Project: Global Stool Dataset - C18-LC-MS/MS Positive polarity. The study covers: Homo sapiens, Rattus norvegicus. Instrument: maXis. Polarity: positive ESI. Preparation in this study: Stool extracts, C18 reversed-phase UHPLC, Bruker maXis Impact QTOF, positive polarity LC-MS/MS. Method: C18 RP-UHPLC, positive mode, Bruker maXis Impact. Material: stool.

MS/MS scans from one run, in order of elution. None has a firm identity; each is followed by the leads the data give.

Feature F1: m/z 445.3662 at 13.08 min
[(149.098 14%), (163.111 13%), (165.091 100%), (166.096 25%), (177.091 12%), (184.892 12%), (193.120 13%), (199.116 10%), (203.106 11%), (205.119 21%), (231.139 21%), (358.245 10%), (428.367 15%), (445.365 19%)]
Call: Ion C29H49O3+, likely [M+H]+ of C29H48O3; structure open.
Peak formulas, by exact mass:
445.365 precursor
203.106 C13H15O2+
177.091 C11H13O2+
165.091 C10H13O2+
163.111 C11H15O+

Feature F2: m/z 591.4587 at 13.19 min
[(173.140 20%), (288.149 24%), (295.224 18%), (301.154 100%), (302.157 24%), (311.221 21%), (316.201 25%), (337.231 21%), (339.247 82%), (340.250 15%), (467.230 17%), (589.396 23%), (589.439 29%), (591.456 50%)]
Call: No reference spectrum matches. No formula scored well.

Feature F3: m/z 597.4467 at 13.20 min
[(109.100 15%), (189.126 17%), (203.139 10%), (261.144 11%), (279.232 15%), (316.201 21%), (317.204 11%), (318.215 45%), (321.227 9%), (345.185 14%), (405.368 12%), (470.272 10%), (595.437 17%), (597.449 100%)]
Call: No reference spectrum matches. No formula scored well. Small ions: 109.100 C8H13+.

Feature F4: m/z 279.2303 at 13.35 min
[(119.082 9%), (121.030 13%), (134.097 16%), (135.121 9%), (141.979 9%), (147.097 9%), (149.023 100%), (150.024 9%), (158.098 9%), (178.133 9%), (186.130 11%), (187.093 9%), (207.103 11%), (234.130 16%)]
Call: Tentative composition C18H31O2+. This scan alone may not settle the call. Much of the strong signal is not assigned to this ion.

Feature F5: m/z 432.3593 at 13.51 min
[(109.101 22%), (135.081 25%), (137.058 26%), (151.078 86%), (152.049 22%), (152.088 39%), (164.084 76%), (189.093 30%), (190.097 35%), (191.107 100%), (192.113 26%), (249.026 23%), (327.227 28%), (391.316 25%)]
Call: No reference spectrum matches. No formula scored well. Small ions: 109.101 C8H13+.

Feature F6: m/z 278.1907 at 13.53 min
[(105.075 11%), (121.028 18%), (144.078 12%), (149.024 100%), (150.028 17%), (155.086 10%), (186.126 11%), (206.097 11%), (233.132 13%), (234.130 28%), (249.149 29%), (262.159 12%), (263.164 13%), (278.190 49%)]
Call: Tentative composition C20H24N+. This scan alone may not settle the call. Much of the strong signal is not assigned to this ion.

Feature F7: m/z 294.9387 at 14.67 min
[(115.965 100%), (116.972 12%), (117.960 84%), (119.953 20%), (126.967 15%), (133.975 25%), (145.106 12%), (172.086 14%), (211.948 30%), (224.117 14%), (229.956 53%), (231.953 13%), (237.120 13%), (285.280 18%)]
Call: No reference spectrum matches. No formula scored well.

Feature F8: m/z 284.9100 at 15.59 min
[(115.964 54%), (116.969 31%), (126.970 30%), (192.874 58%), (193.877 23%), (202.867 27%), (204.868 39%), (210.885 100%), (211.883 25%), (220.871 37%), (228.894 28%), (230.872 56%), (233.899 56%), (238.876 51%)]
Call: Likely inorganic or metal-containing ion.

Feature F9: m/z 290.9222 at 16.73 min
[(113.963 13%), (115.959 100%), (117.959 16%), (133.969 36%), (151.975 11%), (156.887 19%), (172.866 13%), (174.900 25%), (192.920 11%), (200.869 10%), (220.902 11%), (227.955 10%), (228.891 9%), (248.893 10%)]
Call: Likely inorganic or metal-containing ion.

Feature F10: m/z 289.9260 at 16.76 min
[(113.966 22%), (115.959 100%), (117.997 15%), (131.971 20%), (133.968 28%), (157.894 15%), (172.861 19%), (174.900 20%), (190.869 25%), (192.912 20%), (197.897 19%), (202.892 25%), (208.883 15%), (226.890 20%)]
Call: Likely inorganic or metal-containing ion.

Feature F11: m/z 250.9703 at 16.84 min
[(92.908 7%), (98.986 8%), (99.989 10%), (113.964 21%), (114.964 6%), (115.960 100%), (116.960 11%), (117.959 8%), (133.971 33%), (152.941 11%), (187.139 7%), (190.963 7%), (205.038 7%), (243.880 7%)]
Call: Likely inorganic or metal-containing ion.
